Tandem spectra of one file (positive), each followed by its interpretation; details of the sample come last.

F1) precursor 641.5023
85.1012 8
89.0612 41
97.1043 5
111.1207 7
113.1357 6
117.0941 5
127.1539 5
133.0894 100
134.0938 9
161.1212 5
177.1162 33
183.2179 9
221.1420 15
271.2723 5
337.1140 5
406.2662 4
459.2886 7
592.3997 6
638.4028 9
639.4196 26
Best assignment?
Low-mass fragments fit 89.0612 C4H9O2+, 85.1012 C6H13+. Possible markers: 89.0612 (polyethylene glycol unit). Retention 7.3 min.

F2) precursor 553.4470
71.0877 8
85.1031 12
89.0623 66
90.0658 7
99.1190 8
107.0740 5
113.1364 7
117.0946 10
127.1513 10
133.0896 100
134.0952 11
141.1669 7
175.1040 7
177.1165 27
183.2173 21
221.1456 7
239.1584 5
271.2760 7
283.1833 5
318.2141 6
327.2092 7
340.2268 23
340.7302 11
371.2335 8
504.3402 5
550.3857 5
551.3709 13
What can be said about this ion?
Best ion formula, uncertain: C28H61N2O8+. This ion alone may not settle the call. Retention 7.5 min.

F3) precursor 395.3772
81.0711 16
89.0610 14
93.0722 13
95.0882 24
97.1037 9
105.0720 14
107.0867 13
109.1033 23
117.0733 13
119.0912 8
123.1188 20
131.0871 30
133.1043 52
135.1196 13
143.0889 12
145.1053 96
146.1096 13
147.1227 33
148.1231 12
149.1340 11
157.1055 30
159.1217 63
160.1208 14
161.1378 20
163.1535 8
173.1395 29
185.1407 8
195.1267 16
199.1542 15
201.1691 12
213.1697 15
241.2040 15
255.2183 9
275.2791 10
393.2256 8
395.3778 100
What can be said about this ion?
Low-mass fragments fit 149.1340 C11H17+, 123.1188 C9H15+, 109.1033 C8H13+, 107.0867 C8H11+, 89.0610 C4H9O2+, 81.0711 C6H9+. Retention 7.7 min.

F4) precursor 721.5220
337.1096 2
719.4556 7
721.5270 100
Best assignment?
Composition C40H74NaO9+; not identified further. This ion alone may not settle the call. Retention 7.8 min.

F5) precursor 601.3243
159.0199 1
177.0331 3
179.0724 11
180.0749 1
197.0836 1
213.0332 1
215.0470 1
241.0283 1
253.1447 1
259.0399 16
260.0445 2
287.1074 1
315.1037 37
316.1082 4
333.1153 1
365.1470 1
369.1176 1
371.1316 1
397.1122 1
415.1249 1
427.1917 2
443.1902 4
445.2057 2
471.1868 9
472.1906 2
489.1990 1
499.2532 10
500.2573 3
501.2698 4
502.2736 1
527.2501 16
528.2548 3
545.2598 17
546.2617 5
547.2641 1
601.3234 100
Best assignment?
Tentative formulas, best first: C30H49O12+ (95% of fragment height). Mass differences fit C4H8 to 545.2598. Retention 8.2 min.

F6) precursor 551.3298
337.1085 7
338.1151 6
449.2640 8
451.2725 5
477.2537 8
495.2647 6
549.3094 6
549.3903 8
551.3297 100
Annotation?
C33H44FN2O4+; most likely C33H43FN2O4 as [M+H]+. No structure assigned. A better scan would help confirm this. Retention 8.4 min.
Structure candidates for C33H43FN2O4 [M+H]+, most likely first: Cc1nc2c(cc(C3CCC(C)(C)CC3)n2C)c(-c2cc(F)c3c(c2C)CCCO3)c1C(OC(C)(C)C)C(=O)O, p=0.27 | something else, p=0.73
Peak assignments: 551.3297 C33H44FN2O4+ precursor | 495.2647 C29H36FN2O4+ loss of C4H8 | 477.2537 C29H34FN2O3+ loss of C4H10O

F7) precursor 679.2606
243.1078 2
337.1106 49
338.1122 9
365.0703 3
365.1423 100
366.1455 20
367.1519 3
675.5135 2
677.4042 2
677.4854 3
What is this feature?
Tentative formulas, best first: C33H43O15+ (86% of fragment height). Retention 8.7 min.

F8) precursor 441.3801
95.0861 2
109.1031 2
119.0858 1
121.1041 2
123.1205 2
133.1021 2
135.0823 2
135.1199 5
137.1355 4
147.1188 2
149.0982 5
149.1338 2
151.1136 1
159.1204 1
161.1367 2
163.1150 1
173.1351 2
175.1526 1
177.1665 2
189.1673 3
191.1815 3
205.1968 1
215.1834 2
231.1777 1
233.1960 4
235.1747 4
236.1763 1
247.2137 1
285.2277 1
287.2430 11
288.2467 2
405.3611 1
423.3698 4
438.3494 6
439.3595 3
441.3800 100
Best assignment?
Mass differences fit H2O to 423.3698. Low-mass fragments fit 151.1136 C10H15O+, 149.1338 C11H17+, 109.1031 C8H13+. Retention 8.9 min.

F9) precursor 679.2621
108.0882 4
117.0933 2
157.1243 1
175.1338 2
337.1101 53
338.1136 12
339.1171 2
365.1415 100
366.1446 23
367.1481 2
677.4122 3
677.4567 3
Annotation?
Tentative formulas, best first: C33H43O15+ (82% of fragment height). Retention 8.9 min.

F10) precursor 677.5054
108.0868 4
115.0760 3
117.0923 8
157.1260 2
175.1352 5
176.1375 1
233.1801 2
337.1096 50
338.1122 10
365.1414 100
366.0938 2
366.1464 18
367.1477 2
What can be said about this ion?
Best ion formula, uncertain: C37H70N2NaO7+. A better scan would help confirm this. Retention 9.0 min.

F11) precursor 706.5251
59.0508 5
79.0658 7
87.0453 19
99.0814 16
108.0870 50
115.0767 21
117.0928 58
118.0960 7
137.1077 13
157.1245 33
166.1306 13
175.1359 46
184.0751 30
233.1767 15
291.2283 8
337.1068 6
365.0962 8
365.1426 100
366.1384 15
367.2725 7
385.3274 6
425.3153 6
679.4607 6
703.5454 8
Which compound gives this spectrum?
Low-mass fragments fit 157.1245 C9H17O2+, 117.0928 C6H13O2+, 87.0453 C4H7O2+, 59.0508 C3H7O+. Retention 9.2 min.

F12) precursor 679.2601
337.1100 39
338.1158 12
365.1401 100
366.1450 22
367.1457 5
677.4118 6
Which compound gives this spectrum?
Tentative formulas, best first: C33H43O15+ (92% of fragment height). Retention 9.3 min.

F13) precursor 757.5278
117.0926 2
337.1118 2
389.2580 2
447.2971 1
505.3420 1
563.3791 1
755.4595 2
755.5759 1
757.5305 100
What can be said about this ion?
Best ion formula, uncertain: C42H75N2NaO6P+. This ion alone may not settle the call. Retention 9.4 min.
Peak assignments: 757.5305 C42H75N2NaO6P+ precursor | 117.0926 C6H13O2+

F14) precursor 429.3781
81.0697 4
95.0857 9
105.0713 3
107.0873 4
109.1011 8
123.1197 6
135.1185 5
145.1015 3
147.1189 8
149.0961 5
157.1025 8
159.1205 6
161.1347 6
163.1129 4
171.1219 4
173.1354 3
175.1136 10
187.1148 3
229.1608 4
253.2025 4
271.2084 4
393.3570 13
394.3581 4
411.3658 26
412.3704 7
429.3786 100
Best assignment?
Tentatively CCC(CCC(C)C1CCC2C3C(=O)C=C4CC(O)CCC4(C)C3CCC12C)C(C)C or a related isomer (C29H48O2, [M+H]+). Class: Steroids and steroid derivatives. Retention 9.4 min.
Structure candidates for C29H48O2 [M+H]+, most likely first: CCC(CCC(C)C1CCC2C3C(=O)C=C4CC(O)CCC4(C)C3CCC12C)C(C)C, p=0.35 | CCC(CCC(C)C1CCC2C3C(C=O)=C4CC(O)CCC4(C)C3CCC12C)C(C)C, p=0.07 | Stigmastane-3,6-dione, CCC(CCC(C)C1CCC2C3CC(=O)C4CC(=O)CCC4(C)C3CCC12C)C(C)C, p=0.05 | something else, p=0.53
Peak assignments: 429.3786 C29H49O2+ precursor | 411.3658 C29H47O+ loss of H2O | 393.3570 C29H45+ loss of 2 H2O | 271.2084 C19H27O+ | 229.1608 C16H21O+ | 175.1136 C12H15O+ | 163.1129 C11H15O+ | 161.1347 C12H17+ | 157.1025 C12H13+ | 149.0961 C10H13O+ | 147.1189 C11H15+ | 145.1015 C11H13+ | 135.1185 C10H15+ | 109.1011 C8H13+ | 107.0873 C8H11+ | 105.0713 C8H9+ | 95.0857 C7H11+ | 81.0697 C6H9+

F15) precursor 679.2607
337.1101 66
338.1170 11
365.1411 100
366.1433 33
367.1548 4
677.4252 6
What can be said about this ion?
Tentative formulas, best first: C33H43O15+ (92% of fragment height). Retention 9.5 min.

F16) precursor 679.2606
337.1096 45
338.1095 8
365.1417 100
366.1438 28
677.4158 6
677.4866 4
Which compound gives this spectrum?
Tentative formulas, best first: C33H43O15+ (85% of fragment height). Retention 9.5 min.

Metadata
Species: Homo sapiens
MS platform: maXis
Preparation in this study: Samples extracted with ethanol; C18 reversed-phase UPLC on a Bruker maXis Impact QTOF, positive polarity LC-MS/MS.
Material: skin swab
Method: C18 RP-UPLC maXis Impact positive mode
Clinical group: healthy late preterm infant
Keywords: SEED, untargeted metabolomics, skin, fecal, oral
